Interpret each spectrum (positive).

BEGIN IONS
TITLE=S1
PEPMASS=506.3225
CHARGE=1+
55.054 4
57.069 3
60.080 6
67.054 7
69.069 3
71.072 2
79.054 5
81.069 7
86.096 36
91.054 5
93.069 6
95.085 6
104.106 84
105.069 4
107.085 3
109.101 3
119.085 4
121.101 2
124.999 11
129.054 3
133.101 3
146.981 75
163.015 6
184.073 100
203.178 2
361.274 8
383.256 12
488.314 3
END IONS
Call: Ion C25H49NO7P+, likely [M+H]+ of C25H48NO7P; structure open. Likely class: Glycerophospholipids. Retention time: 13.0 min.

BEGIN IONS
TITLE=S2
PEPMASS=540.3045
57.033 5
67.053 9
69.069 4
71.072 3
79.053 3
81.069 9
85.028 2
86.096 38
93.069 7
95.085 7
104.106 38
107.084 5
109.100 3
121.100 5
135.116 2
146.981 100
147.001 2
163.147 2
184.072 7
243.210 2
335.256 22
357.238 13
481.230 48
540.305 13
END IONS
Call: Tentatively the lipid LPC 18:3 (C26H48NO7P, [M+Na]+). Retention time: 12.9 min.

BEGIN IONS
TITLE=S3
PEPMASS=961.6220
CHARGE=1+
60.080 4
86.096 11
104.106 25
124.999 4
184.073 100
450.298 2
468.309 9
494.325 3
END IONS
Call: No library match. Formula: undetermined. By mass alone: 104.106 C5H14NO+, 86.096 C5H12N+. Possible markers: 104.106 (choline). Retention time: 12.9 min.

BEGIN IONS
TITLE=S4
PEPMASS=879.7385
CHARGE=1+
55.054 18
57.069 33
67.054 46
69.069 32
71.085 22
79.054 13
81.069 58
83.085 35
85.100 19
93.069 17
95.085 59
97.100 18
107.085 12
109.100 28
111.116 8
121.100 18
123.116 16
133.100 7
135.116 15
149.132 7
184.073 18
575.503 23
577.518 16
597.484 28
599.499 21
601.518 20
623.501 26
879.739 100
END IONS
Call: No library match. Formula: undetermined. By mass alone: 95.085 C7H11+, 83.085 C6H11+, 81.069 C6H9+, 67.054 C5H7+, 57.069 C4H9+. Retention time: 12.9 min.

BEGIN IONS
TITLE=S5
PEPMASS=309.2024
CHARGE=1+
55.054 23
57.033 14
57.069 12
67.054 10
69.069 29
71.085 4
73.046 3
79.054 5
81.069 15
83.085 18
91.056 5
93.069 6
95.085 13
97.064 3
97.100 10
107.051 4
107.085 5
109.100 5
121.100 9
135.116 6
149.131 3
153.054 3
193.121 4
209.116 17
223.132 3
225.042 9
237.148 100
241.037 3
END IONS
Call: Ion C16H30NaO4+, likely [M+Na]+ of C16H30O4; structure open. This scan alone may not settle the call. Retention time: 12.9 min.

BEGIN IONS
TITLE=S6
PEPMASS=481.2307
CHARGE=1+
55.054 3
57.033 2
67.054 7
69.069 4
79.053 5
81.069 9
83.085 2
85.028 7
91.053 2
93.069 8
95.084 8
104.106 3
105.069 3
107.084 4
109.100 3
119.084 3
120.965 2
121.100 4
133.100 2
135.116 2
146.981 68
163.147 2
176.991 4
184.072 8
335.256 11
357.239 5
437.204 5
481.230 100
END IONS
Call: Best ion formula, uncertain: C23H39NaO7P+. Retention time: 13.0 min.
Ranked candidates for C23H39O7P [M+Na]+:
CCC=CCC=CCC=CCCCCCCCC(=O)OCC(O)COP1(=O)OCCO1 (in silico) 0.10
something else 0.90

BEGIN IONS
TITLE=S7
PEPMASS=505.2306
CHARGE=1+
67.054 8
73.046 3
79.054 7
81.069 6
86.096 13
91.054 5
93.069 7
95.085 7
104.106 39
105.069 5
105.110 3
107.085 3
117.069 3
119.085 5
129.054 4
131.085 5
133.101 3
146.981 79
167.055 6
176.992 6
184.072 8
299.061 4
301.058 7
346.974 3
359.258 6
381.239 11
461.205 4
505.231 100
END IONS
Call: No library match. Formula: undetermined. By mass alone: 104.106 C5H14NO+, 95.085 C7H11+, 93.069 C7H9+, 86.096 C5H12N+, 67.054 C5H7+. Possible markers: 104.106 (choline). Retention time: 12.9 min.

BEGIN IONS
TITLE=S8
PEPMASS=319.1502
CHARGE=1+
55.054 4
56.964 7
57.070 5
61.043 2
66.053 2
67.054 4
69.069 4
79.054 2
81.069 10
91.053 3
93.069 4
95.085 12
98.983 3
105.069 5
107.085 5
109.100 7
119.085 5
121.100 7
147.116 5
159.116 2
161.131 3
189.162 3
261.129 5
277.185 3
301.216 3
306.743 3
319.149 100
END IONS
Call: Ion C16H24NaO5+, likely [M+Na]+ of C16H24O5; structure open. Retention time: 12.9 min.

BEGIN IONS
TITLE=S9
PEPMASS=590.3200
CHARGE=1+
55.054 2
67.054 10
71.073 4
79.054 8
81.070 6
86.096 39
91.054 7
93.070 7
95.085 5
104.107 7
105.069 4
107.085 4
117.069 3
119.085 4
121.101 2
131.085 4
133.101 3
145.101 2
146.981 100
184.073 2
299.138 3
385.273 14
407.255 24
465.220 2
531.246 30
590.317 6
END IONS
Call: Fragments: 531.246 C27H41NaO7P+, 407.255 C27H35O3+, 146.981 C2H5NaO4P+, 86.096 C5H12N+, 79.054 C6H7+, 67.054 C5H7+. Tentatively the lipid LPC 22:6 (C30H50NO7P, [M+Na]+). Retention time: 13.0 min.

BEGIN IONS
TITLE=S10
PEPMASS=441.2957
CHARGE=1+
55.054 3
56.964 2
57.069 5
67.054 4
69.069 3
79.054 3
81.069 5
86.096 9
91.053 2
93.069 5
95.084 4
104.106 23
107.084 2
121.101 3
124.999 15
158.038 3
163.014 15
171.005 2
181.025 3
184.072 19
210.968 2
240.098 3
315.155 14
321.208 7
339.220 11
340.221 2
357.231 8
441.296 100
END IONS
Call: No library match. Formula: undetermined. By mass alone: 104.106 C5H14NO+, 93.069 C7H9+, 86.096 C5H12N+, 81.069 C6H9+, 57.069 C4H9+. Possible markers: 104.106 (choline). Retention time: 12.9 min.

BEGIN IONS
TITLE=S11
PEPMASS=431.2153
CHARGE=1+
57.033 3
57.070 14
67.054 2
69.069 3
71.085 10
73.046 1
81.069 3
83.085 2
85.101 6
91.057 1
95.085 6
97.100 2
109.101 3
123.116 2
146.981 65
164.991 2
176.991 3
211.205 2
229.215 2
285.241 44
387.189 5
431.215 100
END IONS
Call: Best ion formula, uncertain: C19H37NaO7P+. May be an in-source fragment. Retention time: 12.9 min.

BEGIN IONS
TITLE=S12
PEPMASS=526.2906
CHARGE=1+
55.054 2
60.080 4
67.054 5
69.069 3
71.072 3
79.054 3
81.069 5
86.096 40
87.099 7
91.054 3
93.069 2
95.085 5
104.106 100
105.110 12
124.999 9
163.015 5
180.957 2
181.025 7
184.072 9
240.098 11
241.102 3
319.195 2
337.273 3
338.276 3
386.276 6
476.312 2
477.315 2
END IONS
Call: Ion C27H45NO7P+, likely [M+H]+ of C27H44NO7P; structure open. This scan alone may not settle the call. Retention time: 13.0 min.

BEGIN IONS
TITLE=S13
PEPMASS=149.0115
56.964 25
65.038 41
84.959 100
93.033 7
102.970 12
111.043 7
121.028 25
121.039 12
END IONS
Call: Probably not a sample metabolite as such: calcium adduct ion, CaC3H9O4+. This scan alone may not settle the call. Retention time: 12.9 min.

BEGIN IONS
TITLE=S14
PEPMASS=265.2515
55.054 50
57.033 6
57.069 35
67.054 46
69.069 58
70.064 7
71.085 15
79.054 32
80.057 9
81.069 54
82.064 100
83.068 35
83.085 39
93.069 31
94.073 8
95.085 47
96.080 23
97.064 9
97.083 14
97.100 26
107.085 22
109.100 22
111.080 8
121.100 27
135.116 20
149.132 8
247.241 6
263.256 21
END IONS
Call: The ion is C18H33O+. Retention time: 12.9 min.

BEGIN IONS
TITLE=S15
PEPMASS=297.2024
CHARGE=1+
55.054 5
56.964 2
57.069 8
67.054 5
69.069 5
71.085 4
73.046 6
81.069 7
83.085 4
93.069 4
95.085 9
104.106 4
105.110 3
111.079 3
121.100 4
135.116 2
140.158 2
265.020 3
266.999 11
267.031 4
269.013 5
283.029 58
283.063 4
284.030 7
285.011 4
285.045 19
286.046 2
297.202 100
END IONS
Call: Ion C15H30NaO4+, likely [M+Na]+ of C15H30O4; structure open. Retention time: 12.9 min.

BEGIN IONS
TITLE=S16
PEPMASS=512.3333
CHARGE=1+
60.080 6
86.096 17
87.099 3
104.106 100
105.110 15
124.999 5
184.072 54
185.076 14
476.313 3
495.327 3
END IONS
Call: Main product ions: 184.072 C5H15NO4P+, 104.106 C5H14NO+. Tentatively the lipid LPC 16:0;O (C24H50NO8P, [M+H]+). Retention time: 13.0 min.

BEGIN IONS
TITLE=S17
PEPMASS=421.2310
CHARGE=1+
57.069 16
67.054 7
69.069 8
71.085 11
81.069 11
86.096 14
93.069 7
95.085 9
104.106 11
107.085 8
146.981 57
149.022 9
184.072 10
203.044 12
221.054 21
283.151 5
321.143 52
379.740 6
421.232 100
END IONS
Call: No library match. Formula: undetermined. By mass alone: 104.106 C5H14NO+, 86.096 C5H12N+, 81.069 C6H9+, 71.085 C5H11+, 57.069 C4H9+. Possible markers: 104.106 (choline). Retention time: 12.9 min.

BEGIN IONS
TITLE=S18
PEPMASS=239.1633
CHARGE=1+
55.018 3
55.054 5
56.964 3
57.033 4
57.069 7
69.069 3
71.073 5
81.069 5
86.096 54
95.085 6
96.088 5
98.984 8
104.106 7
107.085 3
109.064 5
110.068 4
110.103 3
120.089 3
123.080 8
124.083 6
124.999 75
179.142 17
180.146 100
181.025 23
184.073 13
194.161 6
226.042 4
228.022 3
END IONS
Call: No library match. Formula: undetermined. Losses from the precursor: C2H4O2 to 179.142. By mass alone: 123.080 C8H11O+, 104.106 C5H14NO+, 95.085 C7H11+, 86.096 C5H12N+, 57.069 C4H9+. Retention time: 13.0 min.

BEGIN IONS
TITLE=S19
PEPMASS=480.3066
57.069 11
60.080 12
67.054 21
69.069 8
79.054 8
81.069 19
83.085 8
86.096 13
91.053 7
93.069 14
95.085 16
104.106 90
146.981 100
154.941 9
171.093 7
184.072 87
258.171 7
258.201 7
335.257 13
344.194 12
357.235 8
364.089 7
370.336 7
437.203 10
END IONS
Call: Best ion formula, uncertain: C23H47NO7P+. Another ion of the same compound would help confirm this. Retention time: 13.0 min.

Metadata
Species: Homo sapiens
Mass spectrometer: Orbitrap Fusion Lumos
Study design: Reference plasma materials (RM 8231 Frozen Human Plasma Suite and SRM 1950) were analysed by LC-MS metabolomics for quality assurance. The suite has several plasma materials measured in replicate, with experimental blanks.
Sample metadata: material: plasma (NIST SRM 1950); extract: cold ethanol protein precipitation; method: C18 HSS T3, positive mode
Data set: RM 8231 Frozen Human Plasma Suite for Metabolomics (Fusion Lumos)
